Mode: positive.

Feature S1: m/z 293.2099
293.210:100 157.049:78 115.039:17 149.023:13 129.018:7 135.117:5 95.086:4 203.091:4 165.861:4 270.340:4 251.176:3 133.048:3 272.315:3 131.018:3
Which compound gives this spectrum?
The ion is C18H29O3+. This scan alone may not settle the call. tR 10.3 min.

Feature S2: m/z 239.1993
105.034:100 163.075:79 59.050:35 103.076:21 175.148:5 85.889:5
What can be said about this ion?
C15H27O2+; most likely C15H26O2 as [M+H]+. No structure assigned. tR 10.6 min.

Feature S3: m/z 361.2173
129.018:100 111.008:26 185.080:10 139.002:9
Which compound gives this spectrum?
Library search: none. Candidate ion formulas, none certain: C16H34NaO7+ (score 0.10, explains 88%). By mass alone: 111.008 C5H3O3+. tR 10.4 min.

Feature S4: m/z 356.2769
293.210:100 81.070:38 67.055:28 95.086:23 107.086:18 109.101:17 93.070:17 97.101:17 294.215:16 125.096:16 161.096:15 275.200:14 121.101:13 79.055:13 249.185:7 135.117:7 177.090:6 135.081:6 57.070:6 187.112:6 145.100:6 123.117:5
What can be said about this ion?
C20H38NO4+; most likely C20H34O4 as [M+NH4]+. No structure assigned. tR 10.4 min.
Annotated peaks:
- m/z 57.070 C4H9+
- m/z 67.055 C5H7+
- m/z 79.055 C6H7+
- m/z 81.070 C6H9+
- m/z 93.070 C7H9+
- m/z 95.086 C7H11+
- m/z 97.101 C7H13+
- m/z 107.086 C8H11+
- m/z 109.101 C8H13+
- m/z 121.101 C9H13+
- m/z 123.117 C9H15+
- m/z 125.096 C8H13O+
- m/z 135.081 C9H11O+
- m/z 135.117 C10H15+
- m/z 145.100 C11H13+
- m/z 161.096 C11H13O+
- m/z 177.090 C11H13O2+
- m/z 187.112 C13H15O+
- m/z 275.200 C18H27O2+ loss of C2H11NO2
- m/z 293.210 C18H29O3+ loss of C2H9NO

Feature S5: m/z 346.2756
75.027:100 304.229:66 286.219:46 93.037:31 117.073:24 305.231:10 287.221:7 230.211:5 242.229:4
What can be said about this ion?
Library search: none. Candidate ion formulas, none certain: C19H40NO2S+ (score 0.13, explains 78%). Neutral losses: C3H6 to 304.229. tR 10.6 min.

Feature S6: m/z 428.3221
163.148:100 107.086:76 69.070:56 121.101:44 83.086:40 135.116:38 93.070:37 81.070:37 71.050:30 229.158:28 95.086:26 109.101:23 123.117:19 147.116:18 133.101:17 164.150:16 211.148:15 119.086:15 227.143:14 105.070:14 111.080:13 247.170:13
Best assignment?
Tentative composition C28H43O3+. The selected precursor is its M+1 isotope peak. tR 10.4 min.

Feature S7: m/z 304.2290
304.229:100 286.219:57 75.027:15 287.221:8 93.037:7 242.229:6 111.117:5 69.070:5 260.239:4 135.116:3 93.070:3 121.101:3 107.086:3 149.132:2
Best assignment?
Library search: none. Candidate ion formulas, none certain: C16H34NO2S+ (score 0.59, explains 88%). If right, neutral C16H33NO2S, [M+H]+. If C16H34NO2S+: assigned ions: 286.219 C16H32NOS+, 260.239 C15H34NS+, 149.132 C11H17+, 135.116 C10H15+, 121.101 C9H13+, 111.117 C8H15+, 107.086 C8H11+, 93.070 C7H9+, 93.037 C3H9OS+, 75.027 C3H7S+, 69.070 C5H9+. Neutral losses: H2O to 286.219. tR 10.6 min.

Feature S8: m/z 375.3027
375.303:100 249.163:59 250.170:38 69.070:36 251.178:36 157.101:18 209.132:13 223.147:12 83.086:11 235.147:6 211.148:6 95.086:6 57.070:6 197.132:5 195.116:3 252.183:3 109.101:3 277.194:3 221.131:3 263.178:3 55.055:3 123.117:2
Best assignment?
Tentative composition C28H39+. This ion alone may not settle the call. tR 10.4 min.
Annotated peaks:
- m/z 55.055 C4H7+
- m/z 57.070 C4H9+
- m/z 69.070 C5H9+
- m/z 83.086 C6H11+
- m/z 95.086 C7H11+
- m/z 109.101 C8H13+
- m/z 123.117 C9H15+
- m/z 157.101 C12H13+
- m/z 195.116 C15H15+
- m/z 197.132 C15H17+
- m/z 209.132 C16H17+
- m/z 211.148 C16H19+
- m/z 223.147 C17H19+
- m/z 235.147 C18H19+
- m/z 249.163 C19H21+
- m/z 263.178 C20H23+
- m/z 277.194 C21H25+ loss of C7H14
- m/z 375.303 C28H39+ (precursor)

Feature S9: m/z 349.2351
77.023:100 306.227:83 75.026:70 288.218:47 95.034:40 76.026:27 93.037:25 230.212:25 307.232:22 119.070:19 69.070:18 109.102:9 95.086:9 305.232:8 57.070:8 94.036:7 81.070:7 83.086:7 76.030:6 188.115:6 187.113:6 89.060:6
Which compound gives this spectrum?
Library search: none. No confident formula. By mass alone: 119.070 C5H11O3+, 109.102 C8H13+, 95.086 C7H11+, 89.060 C4H9O2+, 83.086 C6H11+, 81.070 C6H9+, 77.023 C2H5O3+, 69.070 C5H9+, 57.070 C4H9+. tR 10.4 min.

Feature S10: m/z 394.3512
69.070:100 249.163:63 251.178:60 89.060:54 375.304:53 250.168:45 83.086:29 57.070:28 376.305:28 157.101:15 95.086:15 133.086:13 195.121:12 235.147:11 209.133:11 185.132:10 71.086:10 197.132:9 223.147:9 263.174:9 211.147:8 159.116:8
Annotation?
Tentative composition C21H48NO5+. tR 10.5 min.

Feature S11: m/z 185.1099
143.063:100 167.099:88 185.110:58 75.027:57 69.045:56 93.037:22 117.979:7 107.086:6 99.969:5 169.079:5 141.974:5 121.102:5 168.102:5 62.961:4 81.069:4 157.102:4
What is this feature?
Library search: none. No confident formula. Neutral losses: H2O to 167.099, C3H6 to 143.063. By mass alone: 107.086 C8H11+, 69.045 C3H5N2+. tR 10.6 min.

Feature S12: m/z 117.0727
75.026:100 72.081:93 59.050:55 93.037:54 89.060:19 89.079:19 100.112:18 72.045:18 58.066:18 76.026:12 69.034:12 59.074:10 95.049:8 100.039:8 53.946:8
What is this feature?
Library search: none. No confident formula. Neutral losses: CO to 89.079, C3H6 to 75.026. tR 10.4 min.

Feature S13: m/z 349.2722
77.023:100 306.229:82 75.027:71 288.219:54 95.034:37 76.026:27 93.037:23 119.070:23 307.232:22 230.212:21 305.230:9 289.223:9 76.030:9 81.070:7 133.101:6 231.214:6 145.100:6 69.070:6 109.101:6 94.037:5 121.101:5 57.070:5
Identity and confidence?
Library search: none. No confident formula. By mass alone: 145.100 C11H13+, 133.101 C10H13+, 121.101 C9H13+, 119.070 C5H11O3+, 109.101 C8H13+, 81.070 C6H9+, 77.023 C2H5O3+, 69.070 C5H9+. tR 10.3 min.

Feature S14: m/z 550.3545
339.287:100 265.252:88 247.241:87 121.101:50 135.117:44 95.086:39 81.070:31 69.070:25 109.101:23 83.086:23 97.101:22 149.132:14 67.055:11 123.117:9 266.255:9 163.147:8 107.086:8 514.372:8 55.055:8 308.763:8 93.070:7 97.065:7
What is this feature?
C27H52NO10+; most likely C27H48O10 as [M+NH4]+. No structure assigned. tR 10.4 min.
Candidates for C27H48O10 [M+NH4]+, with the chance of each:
- CCCCCCCCC=CCCCCCCCC(=O)OCC(O)COC1OC(C(=O)O)C(O)C(O)C1O (in silico): 6%
- CCCCCCCCC=CCCCCCCCC(=O)OCC(CO)OC1OC(C(=O)O)C(O)C(O)C1O (in silico): 6%
- something else: 88%
Annotated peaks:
- m/z 55.055 C4H7+
- m/z 67.055 C5H7+
- m/z 69.070 C5H9+
- m/z 81.070 C6H9+
- m/z 83.086 C6H11+
- m/z 93.070 C7H9+
- m/z 95.086 C7H11+
- m/z 97.065 C6H9O+
- m/z 97.101 C7H13+
- m/z 107.086 C8H11+
- m/z 109.101 C8H13+
- m/z 121.101 C9H13+
- m/z 123.117 C9H15+
- m/z 135.117 C10H15+
- m/z 149.132 C11H17+
- m/z 163.147 C12H19+
- m/z 247.241 C18H31+
- m/z 265.252 C18H33O+

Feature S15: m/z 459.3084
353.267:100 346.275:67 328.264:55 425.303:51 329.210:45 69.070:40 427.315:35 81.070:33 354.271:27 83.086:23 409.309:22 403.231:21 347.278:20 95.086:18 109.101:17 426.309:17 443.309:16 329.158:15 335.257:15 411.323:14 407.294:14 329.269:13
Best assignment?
Tentative composition C28H43O5+. tR 10.4 min.

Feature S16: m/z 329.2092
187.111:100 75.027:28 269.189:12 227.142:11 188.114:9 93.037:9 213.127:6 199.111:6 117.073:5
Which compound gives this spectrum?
Tentatively methyl 7-oxodehydroabietate, COC(=O)C1(C)CCCC2(C)c3ccc(C(C)C)cc3C(=O)CC12 or a related isomer (C21H28O3, [M+H]+). Likely class: Prenol lipids. tR 10.4 min.
Candidates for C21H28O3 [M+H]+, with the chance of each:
- methyl 7-oxodehydroabietate, COC(=O)C1(C)CCCC2(C)c3ccc(C(C)C)cc3C(=O)CC12: 41%
- COC(=O)C1(C)CCCC2(C)c3cc(O)c(C(C)C)cc3C=CC12: 9%
- C=C(C)c1cc(O)cc2c1CCC1C(C)(C(=O)OC)CCCC21C: 7%
- something else: 43%
Annotated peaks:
- m/z 187.111 C13H15O+
- m/z 199.111 C14H15O+
- m/z 213.127 C15H17O+
- m/z 227.142 C16H19O+
- m/z 269.189 C19H25O+ loss of C2H4O2

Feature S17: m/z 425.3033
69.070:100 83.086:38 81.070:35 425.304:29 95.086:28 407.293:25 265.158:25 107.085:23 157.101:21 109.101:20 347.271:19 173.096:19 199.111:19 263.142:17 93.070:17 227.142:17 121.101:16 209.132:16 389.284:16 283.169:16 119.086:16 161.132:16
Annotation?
The ion is C28H41O3+. This scan alone may not settle the call. tR 10.5 min.
Annotated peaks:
- m/z 69.070 C5H9+
- m/z 81.070 C6H9+
- m/z 83.086 C6H11+
- m/z 93.070 C7H9+
- m/z 95.086 C7H11+
- m/z 107.085 C8H11+
- m/z 109.101 C8H13+
- m/z 119.086 C9H11+
- m/z 121.101 C9H13+
- m/z 157.101 C12H13+
- m/z 161.132 C12H17+
- m/z 173.096 C12H13O+
- m/z 199.111 C14H15O+
- m/z 209.132 C16H17+
- m/z 227.142 C16H19O+
- m/z 265.158 C19H21O+
- m/z 283.169 C19H23O2+
- m/z 389.284 C28H37O+ loss of 2 H2O
- m/z 407.293 C28H39O2+ loss of H2O
- m/z 425.304 C28H41O3+ (precursor)

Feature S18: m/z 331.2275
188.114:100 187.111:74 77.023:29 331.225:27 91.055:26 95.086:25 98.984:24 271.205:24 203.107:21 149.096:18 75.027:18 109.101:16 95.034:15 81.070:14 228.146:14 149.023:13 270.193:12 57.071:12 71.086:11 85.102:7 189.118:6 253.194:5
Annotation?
Tentative composition C21H31O3+. tR 10.5 min.
Annotated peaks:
- m/z 57.071 C4H9+
- m/z 71.086 C5H11+
- m/z 77.023 C2H5O3+
- m/z 81.070 C6H9+
- m/z 85.102 C6H13+
- m/z 91.055 C7H7+
- m/z 95.086 C7H11+
- m/z 109.101 C8H13+
- m/z 149.023 C8H5O3+
- m/z 149.096 C10H13O+
- m/z 187.111 C13H15O+
- m/z 203.107 C13H15O2+
- m/z 253.194 C19H25+ loss of C2H6O3
- m/z 271.205 C19H27O+ loss of C2H4O2
- m/z 331.225 C21H31O3+ (precursor)

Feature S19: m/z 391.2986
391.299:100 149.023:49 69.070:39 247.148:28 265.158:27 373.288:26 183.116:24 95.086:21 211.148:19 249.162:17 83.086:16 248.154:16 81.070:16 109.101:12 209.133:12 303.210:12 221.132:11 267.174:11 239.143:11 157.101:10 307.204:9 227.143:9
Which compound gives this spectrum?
Tentative composition C28H39O+. This ion alone may not settle the call. tR 10.3 min.
Annotated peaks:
- m/z 69.070 C5H9+
- m/z 81.070 C6H9+
- m/z 83.086 C6H11+
- m/z 95.086 C7H11+
- m/z 109.101 C8H13+
- m/z 157.101 C12H13+
- m/z 183.116 C14H15+
- m/z 209.133 C16H17+
- m/z 211.148 C16H19+
- m/z 221.132 C17H17+
- m/z 227.143 C16H19O+
- m/z 239.143 C17H19O+
- m/z 247.148 C19H19+
- m/z 265.158 C19H21O+
- m/z 267.174 C19H23O+
- m/z 303.210 C23H27+ loss of C5H12O
- m/z 307.204 C22H27O+ loss of C6H12
- m/z 373.288 C28H37+ loss of H2O
- m/z 391.299 C28H39O+ (precursor)

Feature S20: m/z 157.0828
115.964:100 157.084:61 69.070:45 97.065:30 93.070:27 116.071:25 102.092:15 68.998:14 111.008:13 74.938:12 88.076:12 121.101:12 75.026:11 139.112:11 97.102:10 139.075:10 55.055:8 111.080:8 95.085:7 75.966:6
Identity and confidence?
Tentative composition C6H14NaO3+. This ion alone may not settle the call. Much of the strong signal is not assigned to this ion. tR 10.4 min.

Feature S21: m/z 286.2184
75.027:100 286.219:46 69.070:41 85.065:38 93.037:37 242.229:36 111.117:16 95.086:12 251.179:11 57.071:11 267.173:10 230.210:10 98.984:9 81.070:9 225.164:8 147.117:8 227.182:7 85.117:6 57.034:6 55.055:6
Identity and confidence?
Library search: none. Candidate ion formulas, none certain: C16H32NOS+ (score 0.65, explains 64%). If right, neutral C16H31NOS, [M+H]+. If C16H32NOS+: fragments: 227.182 C14H27S+, 147.117 C11H15+, 111.117 C8H15+, 95.086 C7H11+, 93.037 C3H9OS+, 85.065 C5H9O+, 81.070 C6H9+, 75.027 C3H7S+, 69.070 C5H9+, 57.071 C4H9+, 57.034 C3H5O+, 55.055 C4H7+. tR 10.5 min.

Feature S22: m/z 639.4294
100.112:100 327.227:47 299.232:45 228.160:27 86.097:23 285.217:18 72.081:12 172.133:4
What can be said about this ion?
C33H59N4O8+; most likely C33H58N4O8 as [M+H]+. No structure assigned. This scan alone may not settle the call. tR 10.4 min.
Candidates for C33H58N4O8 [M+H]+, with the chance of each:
- Sporidesmolide-I, CC(C)CC1N=C(O)C(C(C)C)N=C(O)C(C(C)C)OC(=O)C(CC(C)C)N(C)C(=O)C(C(C)C)N=C(O)C(C(C)C)OC1=O: 24%
- CC(C)CC1NC(=O)C(C(C)C)NC(=O)CC(C)COC(=O)C(CC(C)C)N(C)C(=O)C(C(C)C)NC(=O)C(C(C)C)OC1=O: 11%
- something else: 65%
Annotated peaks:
- m/z 72.081 C4H10N+
- m/z 86.097 C5H12N+
- m/z 100.112 C6H14N+
- m/z 172.133 C9H18NO2+
- m/z 228.160 C12H22NO3+
- m/z 285.217 C15H29N2O3+
- m/z 299.232 C16H31N2O3+
- m/z 327.227 C17H31N2O4+

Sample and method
The study covers: Bacteria, Fungi
MS platform: Q Exactive Plus
Material: building material coupon swab
Setting: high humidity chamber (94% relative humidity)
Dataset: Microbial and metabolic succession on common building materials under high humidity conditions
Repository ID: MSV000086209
